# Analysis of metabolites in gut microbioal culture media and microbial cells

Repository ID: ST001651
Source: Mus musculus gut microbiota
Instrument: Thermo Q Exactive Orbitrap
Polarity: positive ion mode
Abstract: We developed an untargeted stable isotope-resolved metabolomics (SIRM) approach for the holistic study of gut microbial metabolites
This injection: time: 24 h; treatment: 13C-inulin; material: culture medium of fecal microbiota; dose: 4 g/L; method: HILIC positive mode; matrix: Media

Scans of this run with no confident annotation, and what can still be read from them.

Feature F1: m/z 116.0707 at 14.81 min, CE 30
68.050 (1)
70.066 (100) C4H8N+ loss of CH2O2
71.069 (5)
72.081 (2)
97.076 (1)
114.055 (3)
116.071 (33) precursor
Interpretation: [M+H]+ of C5H9NO2; a weak lead is Proline, O=C(O)C1CCCN1 or something close to it. Class: Carboxylic acids and derivatives. (p = 0.57).
Structure candidates for C5H9NO2 [M+H]+, most likely first: 40% Proline, O=C(O)C1CCCN1; 60% something else

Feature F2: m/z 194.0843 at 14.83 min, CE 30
70.066 (2)
71.074 (2)
72.081 (52) C4H10N+
73.085 (2)
123.011 (18) C3H7O3S+ loss of C4H9N
135.044 (3)
141.021 (2)
146.027 (5) C5H8NO2S+ loss of C2H8O
167.070 (4)
194.084 (100) precursor
Interpretation: Tentative composition C7H16NO3S+. (p = 0.77)

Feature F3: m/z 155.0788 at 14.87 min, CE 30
72.081 (68) C4H10N+ loss of CH2NNaO2
85.077 (100) C4H9N2+ loss of CH3NaO2
96.081 (17)
109.101 (11)
110.071 (46)
111.081 (11)
113.107 (31)
115.087 (12) C5H11N2O+ loss of HNaO
138.052 (29) C5H9NNaO2+ loss of NH3
155.080 (27) precursor
Interpretation: Likely Ornithine, NCCCC(N)C(=O)O (C5H12N2O2, [M+Na]+). Class: Carboxylic acids and derivatives. Another ion of the same compound would help confirm this. (p = 0.77)

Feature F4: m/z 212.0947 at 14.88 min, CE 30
53.039 (1) C4H5+
58.066 (1) C3H8N+
72.081 (1) C4H10N+
90.092 (5) C4H12NO+
95.050 (1) C6H7O+
123.011 (3) C3H7O3S+ loss of C4H11NO
141.000 (5)
158.027 (4)
168.069 (1) C5H14NO3S+ loss of C2H4O
212.095 (100) precursor
Interpretation: Tentative composition C7H18NO4S+. Class: Organic sulfonic acids and derivatives. (p = 0.78).
Structure candidates for C7H17NO4S [M+H]+, most likely first: 40% C[N+](C)(CCO)CCCS(=O)(=O)[O-]; 3% CCN(CCO)CCCS(=O)(=O)O (in silico); 57% something else

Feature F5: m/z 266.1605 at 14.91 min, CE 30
84.081 (21) C5H10N+
110.072 (100) C5H8N3+
115.087 (9) C5H11N2O+
116.071 (25) C5H10NO2+
129.102 (52) C6H13N2O+
133.097 (51) C5H13N2O2+
248.150 (12) C12H18N5O+ loss of H2O
249.134 (67) C12H17N4O2+ loss of NH3
250.138 (8)
266.161 (45) precursor
Interpretation: Ion formula C12H20N5O2+; adduct and structure open. Class: Carboxylic acids and derivatives. A better scan would help confirm this. (p = 0.94).
Structure candidates for C12H19N5O2 [M+H]+, most likely first: 12% NCCCCC1NC(=O)C(Cc2cnc[nH]2)NC1=O (in silico); 88% something else

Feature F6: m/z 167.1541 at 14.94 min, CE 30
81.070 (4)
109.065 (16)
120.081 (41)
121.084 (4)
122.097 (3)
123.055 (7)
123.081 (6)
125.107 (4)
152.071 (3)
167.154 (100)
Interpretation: Ion formula C10H19N2+; adduct and structure open. Another ion of the same compound would help confirm this.

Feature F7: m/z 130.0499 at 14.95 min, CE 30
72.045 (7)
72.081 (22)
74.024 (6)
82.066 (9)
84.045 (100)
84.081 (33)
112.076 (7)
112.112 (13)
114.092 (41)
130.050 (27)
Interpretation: C5H8NO3+; most likely C5H7NO3 as [M+H]+. No structure assigned.

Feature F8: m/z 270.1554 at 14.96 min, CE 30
116.071 (12) C5H10NO2+
133.097 (18) C5H13N2O2+
138.114 (12)
193.097 (69) C10H13N2O2+ loss of CH7N3O
210.124 (9) C10H16N3O2+ loss of CH4N2O
211.107 (11) C10H15N2O3+ loss of CH5N3
235.119 (27) C11H15N4O2+ loss of H2O + NH3
252.145 (100) C11H18N5O2+ loss of H2O
253.149 (12)
270.156 (42) precursor
Interpretation: Tentative composition C11H20N5O3+. (p = 0.56).
Structure candidates for C11H19N5O3 [M+H]+, most likely first: 12% N=C(N)NCCCC1NC(=O)C2(O)CCCN2C1=O (in silico); 88% something else

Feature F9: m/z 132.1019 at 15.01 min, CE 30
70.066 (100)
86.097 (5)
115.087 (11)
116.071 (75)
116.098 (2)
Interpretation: By mass alone: 116.071 C5H10NO2+, 86.097 C5H12N+.

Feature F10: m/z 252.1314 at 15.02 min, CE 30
72.082 (14) C4H10N+
84.081 (67) C5H10N+
110.072 (39) C5H8N3+
130.086 (60) C6H12NO2+
155.079 (18) C5H12N2NaO2+ loss of C5H7NO
193.097 (33) C10H13N2O2+ loss of H6NNaO
194.129 (24) C10H16N3O+ loss of H3NaO2
235.118 (19)
241.987 (25)
252.132 (100) precursor
Interpretation: C10H19N3NaO3+; most likely C10H19N3O3 as [M+Na]+. No structure assigned. Another ion of the same compound would help confirm this. (p = 0.83)

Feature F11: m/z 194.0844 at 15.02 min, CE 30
58.066 (2) C3H8N+
71.074 (3)
72.081 (53) C4H10N+
73.085 (2)
84.081 (2)
123.011 (19) C3H7O3S+ loss of C4H9N
135.044 (3)
146.027 (3) C5H8NO2S+ loss of C2H8O
167.070 (2)
194.084 (100) precursor
Interpretation: Tentative composition C7H16NO3S+. (p = 0.77)

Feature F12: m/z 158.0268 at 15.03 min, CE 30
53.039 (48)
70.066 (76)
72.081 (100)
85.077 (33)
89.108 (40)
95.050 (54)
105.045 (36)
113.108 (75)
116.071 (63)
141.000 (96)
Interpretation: Ion formula C6H8NO2S+; adduct and structure open. Some main peaks are unassigned, so the spectrum may be mixed. The spectrum may be mixed.

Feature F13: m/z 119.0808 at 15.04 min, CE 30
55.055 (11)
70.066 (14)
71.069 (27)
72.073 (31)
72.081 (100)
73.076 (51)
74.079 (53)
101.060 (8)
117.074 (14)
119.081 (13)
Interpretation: Mass differences fit CH2O2 to 73.076. By mass alone: 73.076 C3H9N2+, 72.081 C4H10N+.

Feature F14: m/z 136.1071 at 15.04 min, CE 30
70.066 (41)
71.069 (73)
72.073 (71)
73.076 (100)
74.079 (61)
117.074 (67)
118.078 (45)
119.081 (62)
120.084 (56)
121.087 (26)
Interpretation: Mass differences fit NH3 to 119.081. By mass alone: 73.076 C3H9N2+.

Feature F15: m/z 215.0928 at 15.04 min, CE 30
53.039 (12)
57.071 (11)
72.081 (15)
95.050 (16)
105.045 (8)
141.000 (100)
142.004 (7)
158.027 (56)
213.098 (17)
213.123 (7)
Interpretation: Mass differences fit C6H10O5 to 53.039. By mass alone: 105.045 C6H5N2+, 95.050 C6H7O+, 72.081 C4H10N+.
